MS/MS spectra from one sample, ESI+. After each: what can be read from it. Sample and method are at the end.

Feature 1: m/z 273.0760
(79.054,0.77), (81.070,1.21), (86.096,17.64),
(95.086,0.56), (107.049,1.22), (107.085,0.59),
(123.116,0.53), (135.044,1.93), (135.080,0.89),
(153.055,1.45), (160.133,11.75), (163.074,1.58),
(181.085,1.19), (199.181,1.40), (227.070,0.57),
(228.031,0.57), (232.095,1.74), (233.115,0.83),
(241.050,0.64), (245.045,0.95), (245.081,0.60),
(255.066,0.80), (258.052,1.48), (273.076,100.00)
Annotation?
Low-mass fragments fit 153.055 C8H9O3+, 135.080 C9H11O+, 107.049 C7H7O+, 86.096 C5H12N+. Retention time: 227 s.

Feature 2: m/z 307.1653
(72.081,40.70) "C4H10N+", (114.091,93.75) "C6H12NO+", (115.095,3.11),
(120.081,95.31) "C8H10N+", (121.084,3.96), (142.086,28.69) "C7H12NO2+",
(149.060,3.32), (159.065,6.48) "C7H11O4+", (166.086,100.00) "C9H12NO2+",
(167.090,4.29), (176.069,3.02), (263.091,3.13)
Annotation?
[M+H]+ of C16H22N2O4; a weak lead is Acetyl-valyl-phenylalanine, CC(=O)NC(C(=O)NC(Cc1ccccc1)C(=O)O)C(C)C or something close to it. Likely class: Carboxylic acids and derivatives. Confidence 0.55. Retention time: 229 s.
Ranked candidates for C16H22N2O4 [M+H]+: Acetyl-valyl-phenylalanine, CC(=O)NC(C(=O)NC(Cc1ccccc1)C(=O)O)C(C)C: 0.55 | other: 0.45

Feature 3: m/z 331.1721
(163.073,100.00) "C6H7N6+", (172.097,3.88), (177.088,48.19) "C7H9N6+",
(207.099,34.74), (225.110,11.32) "C8H13N6O2+", (239.125,6.29) "C9H15N6O2+ (loss of C3H8O3)",
(269.136,4.74) "C10H17N6O3+ (loss of C2H6O2)"
What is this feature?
Ion formula probably C12H23N6O5+. Confidence 0.78. Retention time: 229 s.
Ranked candidates: COCN(COC)c1nc(NC=O)nc(N(COC)COC)n1 as [M+H]+: 0.08 | COCN(CO)c1nc(N(CO)COC)nc(N(CO)COC)n1 as [M+H-H2O]+: 0.06 | COCN(CO)c1nc(N(CO)CO)nc(N(COC)COC)n1 as [M+H-H2O]+: 0.03 | other: 0.83

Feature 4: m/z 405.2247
(163.037,3.49) "C7H8NaO3+", (247.167,35.50) "C14H24NaO2+", (248.170,3.46),
(265.178,1.25), (359.220,1.37), (387.214,5.35) "C21H32NaO5+ (loss of H2O)",
(405.225,100.00) "precursor"
What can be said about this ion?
Ion C21H34NaO6+, likely [M+Na]+ of C21H34O6; structure open. Likely class: Prenol lipids. Confidence 0.89. Retention time: 230 s.
Ranked candidates for C21H34O6 [M+Na]+: BCA 6, CC(CCC(O)C(C)(C)O)C1=CCC(C)(O)C1CC1=C(O)C(O)CCC1=O: 0.10 | Bicycloalternarene B, CC(=CCCC(C)(O)C1CC2=C(CCC(O)C2=O)O1)CCC(O)C(C)(C)O: 0.05 | Bicycloalternarene A, CC(C)=CCCC(C)(O)C(O)CCC(C)(O)C1CC2=C(CCC(O)C2=O)O1: 0.04 | other: 0.81

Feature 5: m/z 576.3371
(250.116,12.04) "C10H17N3NaO3+", (251.100,19.32) "C10H16N2NaO4+", (318.179,10.05) "C15H25N3NaO3+",
(364.184,66.11), (365.187,5.76), (375.200,11.50) "C17H28N4NaO4+",
(429.283,23.36), (430.286,3.21), (473.273,100.00) "C23H38N4NaO5+",
(474.276,15.04), (491.284,15.92) "C23H40N4NaO6+ (loss of C4H7NO)", (576.337,39.62) "precursor"
What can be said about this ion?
Ion C27H47N5NaO7+, likely [M+Na]+ of C27H47N5O7; structure open. Confidence 0.81. Retention time: 231 s.

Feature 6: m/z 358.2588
(62.060,5.64) "C2H8NO+", (81.070,5.44) "C6H9+", (84.081,3.19),
(101.023,4.64) "C4H5O3+", (102.091,100.00) "C5H12NO+", (103.095,3.34),
(123.117,17.32) "C9H15+", (128.107,4.27) "C7H14NO+", (177.088,27.66),
(207.099,14.72), (358.259,57.96) "precursor"
What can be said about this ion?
Ion formula probably C19H36NO5+. Confidence 0.61. Retention time: 231 s.
Ranked candidates for C19H35NO5 [M+H]+: CCCCOC(=O)CCC(=O)OC1CC(C)(C)N(CCO)C(C)(C)C1 (in silico): 0.12 | other: 0.88

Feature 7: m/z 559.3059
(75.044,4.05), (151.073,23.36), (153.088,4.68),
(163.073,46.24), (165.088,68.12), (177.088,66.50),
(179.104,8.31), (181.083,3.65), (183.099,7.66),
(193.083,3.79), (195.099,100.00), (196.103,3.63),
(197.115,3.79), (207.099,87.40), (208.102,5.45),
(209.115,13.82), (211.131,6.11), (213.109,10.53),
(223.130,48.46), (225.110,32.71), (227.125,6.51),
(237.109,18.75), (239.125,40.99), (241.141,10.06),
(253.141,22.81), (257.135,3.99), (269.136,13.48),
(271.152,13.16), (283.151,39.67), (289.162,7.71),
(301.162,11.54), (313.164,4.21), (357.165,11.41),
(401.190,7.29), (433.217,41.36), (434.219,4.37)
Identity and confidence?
Unassigned. Retention time: 234 s.

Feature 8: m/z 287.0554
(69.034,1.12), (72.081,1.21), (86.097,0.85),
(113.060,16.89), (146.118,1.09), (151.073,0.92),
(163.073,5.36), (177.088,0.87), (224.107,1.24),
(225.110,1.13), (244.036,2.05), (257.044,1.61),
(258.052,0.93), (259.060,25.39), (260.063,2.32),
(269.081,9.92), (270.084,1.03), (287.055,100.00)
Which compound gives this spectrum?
Ion formula probably C15H11O6+. Retention time: 235 s.

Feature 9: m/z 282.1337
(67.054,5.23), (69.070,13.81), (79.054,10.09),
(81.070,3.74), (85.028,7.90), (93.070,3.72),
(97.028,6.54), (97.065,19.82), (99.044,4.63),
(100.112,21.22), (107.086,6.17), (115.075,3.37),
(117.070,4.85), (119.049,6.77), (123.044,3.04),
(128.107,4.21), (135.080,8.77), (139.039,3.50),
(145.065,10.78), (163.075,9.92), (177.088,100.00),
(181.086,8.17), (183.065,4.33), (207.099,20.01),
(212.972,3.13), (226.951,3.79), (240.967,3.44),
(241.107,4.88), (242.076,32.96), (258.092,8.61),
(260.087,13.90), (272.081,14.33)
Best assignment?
Composition C14H20NO5+; not identified further. Some main peaks are unassigned, so the spectrum may be mixed. Retention time: 236 s.

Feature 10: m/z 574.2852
(81.070,14.95) "C6H9+", (84.081,14.21) "C5H10N+", (99.044,13.26) "C5H7O2+",
(102.091,11.60) "C5H12NO+", (115.039,11.65) "C5H7O3+", (123.117,43.68) "C9H15+",
(145.050,4.68) "C6H9O4+", (159.065,83.84) "C7H11O4+", (176.092,4.80) "C7H14NO4+",
(216.123,100.00) "C10H18NO4+", (217.127,5.32), (242.139,4.56) "C12H20NO4+",
(320.134,3.84), (360.165,66.55) "C16H26NO8+", (361.169,6.61),
(574.287,53.12) "precursor"
Best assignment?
Ion formula probably C27H44NO12+. Confidence 0.78. Retention time: 236 s.

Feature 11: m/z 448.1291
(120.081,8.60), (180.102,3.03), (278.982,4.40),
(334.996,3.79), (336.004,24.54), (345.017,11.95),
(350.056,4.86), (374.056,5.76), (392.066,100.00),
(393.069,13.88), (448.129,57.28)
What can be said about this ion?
Reads as metal adduct ion. Confidence 0.50. Retention time: 237 s.

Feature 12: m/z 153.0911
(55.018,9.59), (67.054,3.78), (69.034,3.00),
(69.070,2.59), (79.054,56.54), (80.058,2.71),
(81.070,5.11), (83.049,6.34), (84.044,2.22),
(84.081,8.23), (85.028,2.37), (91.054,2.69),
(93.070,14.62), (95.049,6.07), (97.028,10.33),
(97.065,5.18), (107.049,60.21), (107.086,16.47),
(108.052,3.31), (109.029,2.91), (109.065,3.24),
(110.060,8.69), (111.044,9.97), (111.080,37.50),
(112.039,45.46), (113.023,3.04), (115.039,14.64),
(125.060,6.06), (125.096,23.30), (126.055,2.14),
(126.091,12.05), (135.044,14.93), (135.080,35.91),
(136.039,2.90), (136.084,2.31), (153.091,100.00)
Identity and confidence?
Losses from the precursor: H2O to 135.080, CO to 125.096, C2H2O to 111.080, C2H6O to 107.049. Low-mass fragments fit 135.080 C9H11O+, 125.096 C8H13O+, 125.060 C7H9O2+, 111.080 C7H11O+, 111.044 C6H7O2+, 110.060 C6H8NO+, 109.065 C7H9O+, 107.086 C8H11+, 107.049 C7H7O+, 97.065 C6H9O+, 97.028 C5H5O2+, 95.049 C6H7O+, 93.070 C7H9+, 84.081 C5H10N+, 83.049 C5H7O+, 81.070 C6H9+, 79.054 C6H7+, 67.054 C5H7+, 55.018 C3H3O+. Retention time: 237 s.

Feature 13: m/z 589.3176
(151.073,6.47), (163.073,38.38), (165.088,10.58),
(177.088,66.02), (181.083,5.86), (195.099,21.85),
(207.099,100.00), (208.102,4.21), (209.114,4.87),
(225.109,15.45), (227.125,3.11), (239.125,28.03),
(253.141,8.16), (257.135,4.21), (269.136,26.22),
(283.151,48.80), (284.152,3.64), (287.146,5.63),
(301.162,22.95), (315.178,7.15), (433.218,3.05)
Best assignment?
No confident match or formula. Retention time: 238 s.

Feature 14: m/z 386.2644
(72.081,6.60) "C4H10N+", (86.096,25.05) "C5H12N+", (95.049,9.70) "C6H7O+",
(100.112,100.00) "C6H14N+", (101.115,3.45), (121.065,4.24) "C8H9O+",
(128.107,11.20) "C7H14NO+", (139.075,6.35) "C8H11O2+", (156.102,4.18) "C8H14NO2+",
(243.077,3.16), (247.167,5.98), (283.202,32.98) "C15H27N2O3+",
(284.206,3.90)
Best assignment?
Ion C19H36N3O5+, likely [M+H]+ of C19H35N3O5; structure open. Confidence 0.77. Retention time: 239 s.

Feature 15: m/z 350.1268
(55.055,9.54) "C4H7+", (69.070,19.67) "C5H9+", (79.054,10.02) "C6H7+",
(81.034,7.51) "C5H5O+", (81.070,10.13) "C6H9+", (83.013,7.70) "C4H3O2+",
(83.049,12.87) "C5H7O+", (85.065,48.49) "C5H9O+", (93.070,14.83) "C7H9+",
(95.049,9.99) "C6H7O+", (97.065,15.08) "C6H9O+", (107.049,11.06) "C7H7O+",
(107.086,13.40) "C8H11+", (109.028,11.29) "C6H5O2+", (113.023,16.77) "C5H5O3+",
(117.070,7.91) "C9H9+", (121.065,23.84) "C8H9O+", (135.044,30.44) "C8H7O2+",
(135.080,37.79) "C9H11O+", (137.023,19.91) "C7H5O3+", (139.039,30.10) "C7H7O3+",
(139.075,9.62) "C8H11O2+", (148.039,13.10), (153.091,18.27) "C9H13O2+",
(161.060,13.42) "C10H9O2+", (163.075,42.24) "C10H11O2+", (171.011,8.92) "C7H7O3S+",
(179.070,16.00) "C10H11O3+", (181.086,100.00) "C10H13O3+", (182.090,7.84),
(194.045,23.44), (213.058,16.06) "C10H13O3S+", (227.074,34.16) "C11H15O3S+",
(241.107,18.04) "C12H17O5+", (255.068,15.66) "C12H15O4S+ (loss of C2H9NO3)", (273.079,43.21) "C12H17O5S+ (loss of C2H7NO2)"
What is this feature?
Ion C14H24NO7S+, likely [M+NH4]+ of C14H20O7S; structure open. Confidence 0.81. Retention time: 240 s.

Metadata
Sample origin: Alternaria
Mass spectrometer: Q Exactive
Study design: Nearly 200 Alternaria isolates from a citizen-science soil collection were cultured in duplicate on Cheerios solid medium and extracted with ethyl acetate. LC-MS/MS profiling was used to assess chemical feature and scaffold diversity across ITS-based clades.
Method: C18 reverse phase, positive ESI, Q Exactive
Material: fungal culture extract
Extract: ethyl acetate
Time: 3 weeks
Dataset: Chemical and Genetic Fungal Diversity
Keywords: LCMS, ALTERNARIA
